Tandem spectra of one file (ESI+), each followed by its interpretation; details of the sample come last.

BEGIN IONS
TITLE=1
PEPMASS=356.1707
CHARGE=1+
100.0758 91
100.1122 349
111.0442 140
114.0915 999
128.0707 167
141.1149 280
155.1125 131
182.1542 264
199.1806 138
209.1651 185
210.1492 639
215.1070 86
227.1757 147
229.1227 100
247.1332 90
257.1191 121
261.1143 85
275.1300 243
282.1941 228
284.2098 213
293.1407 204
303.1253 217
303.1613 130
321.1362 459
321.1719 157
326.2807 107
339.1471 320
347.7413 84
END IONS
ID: Ion formula probably C17H26NO7+. Retention time: 301 s.

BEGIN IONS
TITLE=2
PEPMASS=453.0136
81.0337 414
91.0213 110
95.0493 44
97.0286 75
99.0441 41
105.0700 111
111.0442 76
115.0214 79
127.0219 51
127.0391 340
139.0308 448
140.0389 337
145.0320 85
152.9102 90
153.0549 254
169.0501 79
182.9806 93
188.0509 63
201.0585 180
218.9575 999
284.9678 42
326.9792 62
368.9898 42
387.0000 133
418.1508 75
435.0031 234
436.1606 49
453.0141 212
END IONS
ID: Mass differences fit H2O to 435.0031. Low-mass fragments fit 153.0549 C8H9O3+, 127.0391 C6H7O3+, 111.0442 C6H7O2+, 105.0700 C8H9+, 97.0286 C5H5O2+, 81.0337 C5H5O+. Retention time: 301 s.

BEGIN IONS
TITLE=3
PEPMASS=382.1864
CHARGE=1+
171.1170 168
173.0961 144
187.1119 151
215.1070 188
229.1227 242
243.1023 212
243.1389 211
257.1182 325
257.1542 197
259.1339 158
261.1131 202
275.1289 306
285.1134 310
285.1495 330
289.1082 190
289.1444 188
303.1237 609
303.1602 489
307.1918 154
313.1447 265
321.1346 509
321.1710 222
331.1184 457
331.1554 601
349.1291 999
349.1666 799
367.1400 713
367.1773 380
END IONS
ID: Ion formula probably C19H28NO7+. (p = 0.85). Retention time: 302 s.
Assigned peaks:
m/z 321.1710 C18H25O5+ loss of CH3NO2
m/z 321.1346 C17H21O6+ loss of C2H7NO
m/z 307.1918 C18H27O4+ loss of CHNO3
m/z 303.1602 C18H23O4+ loss of CH5NO3
m/z 303.1237 C17H19O5+ loss of C2H9NO2
m/z 289.1444 C17H21O4+ loss of C2H7NO3
m/z 289.1082 C16H17O5+ loss of C3H11NO2
m/z 285.1495 C18H21O3+ loss of CH7NO4
m/z 285.1134 C17H17O4+ loss of C2H11NO3
m/z 275.1289 C16H19O4+
m/z 261.1131 C15H17O4+
m/z 259.1339 C16H19O3+
m/z 257.1542 C17H21O2+
m/z 257.1182 C16H17O3+
m/z 243.1389 C16H19O2+
m/z 229.1227 C15H17O2+
m/z 215.1070 C14H15O2+
m/z 187.1119 C13H15O+
m/z 173.0961 C12H13O+
m/z 171.1170 C13H15+

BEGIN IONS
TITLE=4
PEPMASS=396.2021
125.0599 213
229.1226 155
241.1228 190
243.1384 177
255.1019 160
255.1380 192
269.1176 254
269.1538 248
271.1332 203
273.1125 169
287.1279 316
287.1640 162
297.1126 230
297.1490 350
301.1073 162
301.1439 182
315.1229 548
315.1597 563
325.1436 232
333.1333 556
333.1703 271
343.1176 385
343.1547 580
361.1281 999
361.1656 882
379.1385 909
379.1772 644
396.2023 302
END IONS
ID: Likely formula C20H26O7 ([M+NH4]+, ion C20H30NO7+). (p = 0.99). Retention time: 303 s.
Assigned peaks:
m/z 396.2023 C20H30NO7+ precursor
m/z 361.1656 C20H25O6+ loss of H2O + NH3
m/z 343.1547 C20H23O5+ loss of 2 H2O + NH3
m/z 333.1703 C19H25O5+ loss of CH5NO2
m/z 333.1333 C18H21O6+ loss of C2H9NO
m/z 325.1436 C20H21O4+ loss of H9NO3
m/z 315.1597 C19H23O4+ loss of CH7NO3
m/z 315.1229 C18H19O5+ loss of C2H11NO2
m/z 301.1439 C18H21O4+ loss of C2H9NO3
m/z 301.1073 C17H17O5+ loss of C3H13NO2
m/z 297.1490 C19H21O3+ loss of CH9NO4
m/z 297.1126 C18H17O4+ loss of C2H13NO3
m/z 287.1640 C18H23O3+
m/z 287.1279 C17H19O4+
m/z 271.1332 C17H19O3+
m/z 269.1538 C18H21O2+
m/z 269.1176 C17H17O3+
m/z 255.1380 C17H19O2+
m/z 243.1384 C16H19O2+
m/z 229.1226 C15H17O2+
m/z 125.0599 C7H9O2+

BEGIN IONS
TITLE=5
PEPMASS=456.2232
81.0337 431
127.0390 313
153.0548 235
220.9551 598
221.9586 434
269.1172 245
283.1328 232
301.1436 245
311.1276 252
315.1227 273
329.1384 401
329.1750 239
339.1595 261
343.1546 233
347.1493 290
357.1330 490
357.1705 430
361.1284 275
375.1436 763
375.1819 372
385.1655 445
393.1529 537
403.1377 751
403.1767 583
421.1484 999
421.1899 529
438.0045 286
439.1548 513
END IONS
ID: Likely formula C22H30O9 ([M+NH4]+, ion C22H34NO9+). (p = 0.89). Retention time: 305 s.
Assigned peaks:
m/z 403.1767 C22H27O7+ loss of 2 H2O + NH3
m/z 385.1655 C22H25O6+ loss of H9NO3
m/z 375.1819 C21H27O6+ loss of CH7NO3
m/z 375.1436 C20H23O7+ loss of C2H11NO2
m/z 361.1284 C19H21O7+ loss of C3H13NO2
m/z 357.1705 C21H25O5+ loss of CH9NO4
m/z 357.1330 C20H21O6+ loss of C2H13NO3
m/z 347.1493 C19H23O6+
m/z 343.1546 C20H23O5+
m/z 339.1595 C21H23O4+
m/z 329.1750 C20H25O4+
m/z 329.1384 C19H21O5+
m/z 311.1276 C19H19O4+
m/z 153.0548 C8H9O3+
m/z 127.0390 C6H7O3+
m/z 81.0337 C5H5O+

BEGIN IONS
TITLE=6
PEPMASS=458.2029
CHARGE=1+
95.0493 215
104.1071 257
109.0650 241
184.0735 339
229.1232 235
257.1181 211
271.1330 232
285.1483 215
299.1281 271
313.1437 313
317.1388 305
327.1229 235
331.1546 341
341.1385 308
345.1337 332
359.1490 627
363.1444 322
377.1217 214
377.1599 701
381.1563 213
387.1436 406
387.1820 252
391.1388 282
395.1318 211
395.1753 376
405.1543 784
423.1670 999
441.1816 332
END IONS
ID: Ranked ion formulas (unconfirmed): C21H32NO10+ (86% of fragment height). Under C21H32NO10+: peaks explained: 423.1670 C21H27O9+, 405.1543 C21H25O8+, 391.1388 C20H23O8+, 387.1436 C21H23O7+, 381.1563 C19H25O8+, 377.1599 C20H25O7+, 363.1444 C19H23O7+, 359.1490 C20H23O6+, 345.1337 C19H21O6+, 341.1385 C20H21O5+, 331.1546 C19H23O5+, 327.1229 C19H19O5+, 317.1388 C18H21O5+, 313.1437 C19H21O4+, 299.1281 C18H19O4+, 285.1483 C18H21O3+, 229.1232 C15H17O2+, 109.0650 C7H9O+, 95.0493 C6H7O+. Mass differences fit H2O + NH3 to 423.1670. Retention time: 307 s.

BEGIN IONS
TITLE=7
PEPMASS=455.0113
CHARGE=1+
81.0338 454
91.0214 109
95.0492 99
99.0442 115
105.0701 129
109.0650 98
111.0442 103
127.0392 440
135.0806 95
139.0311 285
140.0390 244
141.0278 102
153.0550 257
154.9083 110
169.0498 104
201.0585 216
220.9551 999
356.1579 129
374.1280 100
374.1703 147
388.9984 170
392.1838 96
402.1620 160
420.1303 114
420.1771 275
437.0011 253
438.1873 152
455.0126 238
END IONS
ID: Mass differences fit H2O to 437.0011. Low-mass fragments fit 169.0498 C8H9O4+, 153.0550 C8H9O3+, 135.0806 C9H11O+, 127.0392 C6H7O3+, 111.0442 C6H7O2+, 109.0650 C7H9O+, 105.0701 C8H9+, 99.0442 C5H7O2+, 95.0492 C6H7O+, 81.0338 C5H5O+. Retention time: 307 s.

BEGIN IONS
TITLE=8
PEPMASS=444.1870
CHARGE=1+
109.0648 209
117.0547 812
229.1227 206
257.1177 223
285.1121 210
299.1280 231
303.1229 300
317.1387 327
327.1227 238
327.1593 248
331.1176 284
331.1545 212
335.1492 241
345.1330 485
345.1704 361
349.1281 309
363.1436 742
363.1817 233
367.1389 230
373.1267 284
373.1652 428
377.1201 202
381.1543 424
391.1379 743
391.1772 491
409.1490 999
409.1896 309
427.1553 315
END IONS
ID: Likely formula C20H26O10 ([M+NH4]+, ion C20H30NO10+). (p = 0.75). Retention time: 308 s.
Assigned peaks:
m/z 409.1490 C20H25O9+ loss of H2O + NH3
m/z 391.1379 C20H23O8+ loss of 2 H2O + NH3
m/z 381.1543 C19H25O8+ loss of CH5NO2
m/z 367.1389 C18H23O8+ loss of C2H7NO2
m/z 363.1436 C19H23O7+ loss of CH7NO3
m/z 349.1281 C18H21O7+ loss of C2H9NO3
m/z 345.1330 C19H21O6+ loss of CH9NO4
m/z 335.1492 C18H23O6+
m/z 331.1545 C19H23O5+
m/z 331.1176 C18H19O6+
m/z 327.1227 C19H19O5+
m/z 317.1387 C18H21O5+
m/z 303.1229 C17H19O5+
m/z 299.1280 C18H19O4+
m/z 285.1121 C17H17O4+
m/z 229.1227 C15H17O2+
m/z 117.0547 C5H9O3+
m/z 109.0648 C7H9O+

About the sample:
Source given for the study: Ocean Environmental Samples
Mass spectrometer: Q Exactive
Method: Q Exactive
Project: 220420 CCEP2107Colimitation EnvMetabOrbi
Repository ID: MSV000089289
